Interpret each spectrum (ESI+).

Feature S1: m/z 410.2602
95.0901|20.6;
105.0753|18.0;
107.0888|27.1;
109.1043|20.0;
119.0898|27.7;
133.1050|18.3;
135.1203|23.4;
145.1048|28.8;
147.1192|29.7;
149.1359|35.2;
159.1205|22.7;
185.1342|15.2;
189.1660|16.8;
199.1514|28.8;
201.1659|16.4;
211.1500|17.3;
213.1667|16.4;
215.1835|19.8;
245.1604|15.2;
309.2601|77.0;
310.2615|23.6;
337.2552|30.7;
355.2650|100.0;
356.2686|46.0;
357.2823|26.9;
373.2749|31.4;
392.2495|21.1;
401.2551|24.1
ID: Losses from the precursor: H2O to 392.2495. No confident formula. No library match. tR 5.9 min.

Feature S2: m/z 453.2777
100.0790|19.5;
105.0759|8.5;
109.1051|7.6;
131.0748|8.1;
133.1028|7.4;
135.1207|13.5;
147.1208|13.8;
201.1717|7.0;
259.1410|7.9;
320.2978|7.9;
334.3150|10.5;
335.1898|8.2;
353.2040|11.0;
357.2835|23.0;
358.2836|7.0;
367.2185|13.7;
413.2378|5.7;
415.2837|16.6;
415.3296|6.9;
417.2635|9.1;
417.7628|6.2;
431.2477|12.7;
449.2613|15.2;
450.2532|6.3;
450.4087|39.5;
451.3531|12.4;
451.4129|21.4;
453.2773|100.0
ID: No confident formula. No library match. tR 6.4 min.

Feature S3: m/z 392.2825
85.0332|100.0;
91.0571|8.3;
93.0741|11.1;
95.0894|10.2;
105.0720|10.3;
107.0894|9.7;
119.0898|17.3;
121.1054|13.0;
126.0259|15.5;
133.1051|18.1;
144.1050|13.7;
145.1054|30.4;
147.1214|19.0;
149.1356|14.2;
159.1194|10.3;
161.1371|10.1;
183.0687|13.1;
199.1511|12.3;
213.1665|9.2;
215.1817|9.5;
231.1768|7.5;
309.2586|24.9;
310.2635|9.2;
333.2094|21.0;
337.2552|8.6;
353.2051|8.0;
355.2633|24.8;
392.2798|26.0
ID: Best ion formula, uncertain: C23H38NO4+. This scan alone may not settle the call. Much of the strong signal is not assigned to this ion. tR 6.0 min.

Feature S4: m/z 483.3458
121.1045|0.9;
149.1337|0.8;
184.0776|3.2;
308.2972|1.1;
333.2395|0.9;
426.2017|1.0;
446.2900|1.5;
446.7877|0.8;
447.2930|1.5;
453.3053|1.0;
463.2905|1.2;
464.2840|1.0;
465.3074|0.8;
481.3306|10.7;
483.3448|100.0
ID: Ranked ion formulas (unconfirmed): C26H47N2O6+ (46% of fragment height). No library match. tR 6.8 min.

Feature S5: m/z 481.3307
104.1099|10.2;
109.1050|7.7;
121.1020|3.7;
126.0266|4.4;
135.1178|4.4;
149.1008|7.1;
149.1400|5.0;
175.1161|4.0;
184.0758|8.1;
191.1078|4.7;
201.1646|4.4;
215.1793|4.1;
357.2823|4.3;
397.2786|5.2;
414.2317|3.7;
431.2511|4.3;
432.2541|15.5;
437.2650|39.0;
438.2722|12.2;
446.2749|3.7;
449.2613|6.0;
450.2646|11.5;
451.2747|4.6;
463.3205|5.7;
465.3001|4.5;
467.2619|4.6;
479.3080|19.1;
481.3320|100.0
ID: Losses from the precursor: H2O to 463.3205. No confident formula. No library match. tR 6.6 min.

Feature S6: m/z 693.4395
621.4192|14.2 = C30H62NaO11+;
622.4227|5.0;
623.4233|1.0;
693.4395|100.0 = C33H66NaO13+ (precursor)
ID: Best ion formula, uncertain: C33H66NaO13+. This ion alone may not settle the call. tR 6.0 min.

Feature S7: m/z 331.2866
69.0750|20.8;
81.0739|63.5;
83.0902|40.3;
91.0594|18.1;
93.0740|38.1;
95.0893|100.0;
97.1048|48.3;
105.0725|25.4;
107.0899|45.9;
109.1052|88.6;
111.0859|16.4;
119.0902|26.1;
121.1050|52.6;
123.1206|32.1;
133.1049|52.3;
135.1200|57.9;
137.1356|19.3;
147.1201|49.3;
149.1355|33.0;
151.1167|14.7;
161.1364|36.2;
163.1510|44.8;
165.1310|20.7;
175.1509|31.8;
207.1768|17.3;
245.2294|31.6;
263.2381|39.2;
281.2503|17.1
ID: Composition C19H39O4+; not identified further. Much of the strong signal is not assigned to this ion. tR 6.4 min.

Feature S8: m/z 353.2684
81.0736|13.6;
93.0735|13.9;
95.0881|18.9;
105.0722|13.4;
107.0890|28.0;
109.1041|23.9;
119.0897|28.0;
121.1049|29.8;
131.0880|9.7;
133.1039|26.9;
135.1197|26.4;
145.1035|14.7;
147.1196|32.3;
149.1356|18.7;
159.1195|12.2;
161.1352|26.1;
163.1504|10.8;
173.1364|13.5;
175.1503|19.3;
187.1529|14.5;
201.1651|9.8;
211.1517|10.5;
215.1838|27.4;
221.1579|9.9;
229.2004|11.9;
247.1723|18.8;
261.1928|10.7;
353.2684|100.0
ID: Best ion formula, uncertain: C21H37O4+. This scan alone may not settle the call. Much of the strong signal is not assigned to this ion. tR 6.4 min.

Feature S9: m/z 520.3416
86.1005|4.9;
104.1111|22.1;
105.1144|1.6;
125.0038|8.1;
184.0767|100.0 = C12H10NO+;
185.0798|7.4;
258.1129|2.9;
337.2781|2.8;
431.2491|2.7;
449.2585|6.0;
450.2628|1.7;
467.2717|3.1;
468.2745|1.2;
483.3035|1.2;
502.3299|2.7;
517.3543|1.1;
520.3418|18.7 = C26H51NO7P+ (precursor)
ID: Tentatively the lipid LPC 18:2 (C26H50NO7P, [M+H]+). tR 6.4 min.

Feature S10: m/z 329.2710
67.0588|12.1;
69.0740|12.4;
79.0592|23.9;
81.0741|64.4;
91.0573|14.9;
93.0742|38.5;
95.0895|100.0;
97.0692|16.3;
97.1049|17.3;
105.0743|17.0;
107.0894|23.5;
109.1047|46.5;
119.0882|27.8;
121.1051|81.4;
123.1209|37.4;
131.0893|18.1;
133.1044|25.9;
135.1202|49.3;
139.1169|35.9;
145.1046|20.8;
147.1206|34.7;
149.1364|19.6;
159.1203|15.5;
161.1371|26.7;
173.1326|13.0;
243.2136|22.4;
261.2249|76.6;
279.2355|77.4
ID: Likely formula C19H36O4 ([M+H]+, ion C19H37O4+). Much of the strong signal is not assigned to this ion. tR 6.7 min.

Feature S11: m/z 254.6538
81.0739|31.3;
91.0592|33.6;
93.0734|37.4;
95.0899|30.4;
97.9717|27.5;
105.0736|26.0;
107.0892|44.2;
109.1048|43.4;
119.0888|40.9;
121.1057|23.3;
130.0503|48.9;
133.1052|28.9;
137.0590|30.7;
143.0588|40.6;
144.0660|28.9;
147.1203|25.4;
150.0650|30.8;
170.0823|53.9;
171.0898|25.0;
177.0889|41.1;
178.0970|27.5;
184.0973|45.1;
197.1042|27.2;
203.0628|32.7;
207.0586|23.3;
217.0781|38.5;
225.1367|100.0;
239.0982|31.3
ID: No confident formula. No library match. tR 6.1 min.

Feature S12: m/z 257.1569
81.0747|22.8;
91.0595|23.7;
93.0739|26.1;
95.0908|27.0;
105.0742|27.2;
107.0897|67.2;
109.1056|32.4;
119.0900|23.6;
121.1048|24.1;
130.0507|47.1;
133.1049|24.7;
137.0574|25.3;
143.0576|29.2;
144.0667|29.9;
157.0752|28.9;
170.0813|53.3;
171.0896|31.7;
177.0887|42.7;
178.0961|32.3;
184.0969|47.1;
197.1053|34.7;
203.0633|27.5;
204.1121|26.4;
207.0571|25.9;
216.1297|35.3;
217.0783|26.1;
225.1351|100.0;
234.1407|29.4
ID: No confident formula. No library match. tR 6.6 min.

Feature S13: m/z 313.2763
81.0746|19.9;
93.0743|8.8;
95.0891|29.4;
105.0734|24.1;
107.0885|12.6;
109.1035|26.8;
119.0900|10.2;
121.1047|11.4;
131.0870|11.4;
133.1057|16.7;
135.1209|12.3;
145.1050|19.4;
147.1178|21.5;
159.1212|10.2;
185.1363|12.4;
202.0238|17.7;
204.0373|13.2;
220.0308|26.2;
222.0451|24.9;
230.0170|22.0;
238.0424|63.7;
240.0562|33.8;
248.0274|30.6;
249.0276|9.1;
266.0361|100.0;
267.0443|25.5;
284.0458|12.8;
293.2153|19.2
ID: No confident formula. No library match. tR 6.4 min.

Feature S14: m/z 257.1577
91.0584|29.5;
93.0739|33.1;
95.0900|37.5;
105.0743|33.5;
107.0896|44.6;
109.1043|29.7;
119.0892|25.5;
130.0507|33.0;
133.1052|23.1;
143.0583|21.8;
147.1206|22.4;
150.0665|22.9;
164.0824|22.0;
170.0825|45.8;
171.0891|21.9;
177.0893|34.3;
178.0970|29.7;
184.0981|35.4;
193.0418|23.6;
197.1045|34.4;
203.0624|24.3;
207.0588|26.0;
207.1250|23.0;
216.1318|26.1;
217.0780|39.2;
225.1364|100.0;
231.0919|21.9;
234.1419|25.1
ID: No confident formula. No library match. tR 6.2 min.

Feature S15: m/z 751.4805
131.0733|0.6;
437.1944|1.0;
679.4609|7.8 = C33H68NaO12+;
680.4626|2.9;
681.4630|0.5;
751.4814|100.0 = C36H72NaO14+ (precursor)
ID: Best ion formula, uncertain: C36H72NaO14+. This ion alone may not settle the call. tR 6.3 min.

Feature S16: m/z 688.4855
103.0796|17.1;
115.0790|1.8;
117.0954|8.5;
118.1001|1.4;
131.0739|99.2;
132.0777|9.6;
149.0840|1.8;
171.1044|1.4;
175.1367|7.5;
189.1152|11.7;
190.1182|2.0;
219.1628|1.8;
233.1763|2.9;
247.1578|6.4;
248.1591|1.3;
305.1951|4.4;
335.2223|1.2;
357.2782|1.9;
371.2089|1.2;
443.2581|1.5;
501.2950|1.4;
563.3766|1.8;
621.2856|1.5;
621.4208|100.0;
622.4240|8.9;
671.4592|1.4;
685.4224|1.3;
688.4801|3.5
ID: Composition C33H70NO13+; not identified further. This scan alone may not settle the call. tR 6.1 min.

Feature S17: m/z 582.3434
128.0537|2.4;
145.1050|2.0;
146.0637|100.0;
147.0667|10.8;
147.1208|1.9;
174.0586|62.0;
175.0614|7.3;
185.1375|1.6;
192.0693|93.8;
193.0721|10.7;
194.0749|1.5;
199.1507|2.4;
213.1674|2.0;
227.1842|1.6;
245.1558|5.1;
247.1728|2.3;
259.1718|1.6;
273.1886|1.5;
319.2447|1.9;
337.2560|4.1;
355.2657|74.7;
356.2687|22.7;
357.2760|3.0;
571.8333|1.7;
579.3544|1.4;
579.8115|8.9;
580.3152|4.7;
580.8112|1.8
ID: Composition C34H48NO7+; not identified further. This scan alone may not settle the call. Much of the strong signal is not assigned to this ion. tR 6.3 min.

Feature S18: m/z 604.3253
146.0633|2.0;
174.0576|1.5;
192.0691|3.6;
214.0506|100.0 = C12H8NO3+;
215.0538|13.0;
352.1089|2.4;
355.2642|2.2;
357.2819|16.6 = C24H37O2+;
358.2838|3.8;
411.2603|1.4;
413.2687|37.6;
414.2717|12.6;
415.2723|1.9;
421.0714|1.8;
431.2500|4.0;
431.2794|3.1;
432.2810|3.2;
447.2456|3.0;
449.2564|7.6 = C25H37O7+;
465.2505|1.5;
467.2685|4.5;
561.3424|1.7;
593.8408|2.9;
594.3427|1.8;
601.3658|3.1;
601.8228|14.2;
602.3242|12.1;
604.3245|84.8 = C34H47NNaO7+ (precursor)
ID: Best ion formula, uncertain: C34H47NNaO7+. tR 6.3 min.
Possible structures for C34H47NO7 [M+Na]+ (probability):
0.23 CC(CCC(=O)O)C1CCC2C3C(O)CC4CC(OC(=O)CC5C(=O)Nc6ccccc65)CCC4(C)C3CC(O)C12C (in silico)
0.77 not listed

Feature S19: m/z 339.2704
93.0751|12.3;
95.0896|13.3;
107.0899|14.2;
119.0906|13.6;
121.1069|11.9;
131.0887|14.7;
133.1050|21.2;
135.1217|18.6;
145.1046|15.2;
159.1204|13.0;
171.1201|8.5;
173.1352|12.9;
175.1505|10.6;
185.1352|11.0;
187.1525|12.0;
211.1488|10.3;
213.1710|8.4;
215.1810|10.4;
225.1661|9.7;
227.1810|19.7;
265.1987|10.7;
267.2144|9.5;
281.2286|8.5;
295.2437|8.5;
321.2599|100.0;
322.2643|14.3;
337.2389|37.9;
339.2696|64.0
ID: Composition C24H35O+; not identified further. Much of the strong signal is not assigned to this ion. tR 6.2 min.

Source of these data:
Source: Mus musculus
Instrument: impact
Run details: health: Chagas disease (infected); extract: 50% methanol; method: LC-MS C18 positive ESI, maXis Impact; material: feces; infection phase: post; treatment: Trypanosoma cruzi infection (CL+Luc); time: day 21 post-infection; latitude and longitude as deposited: 32.84 N, 117.26 W
Tags: Chagas, fecal, Trypanosoma cruzi
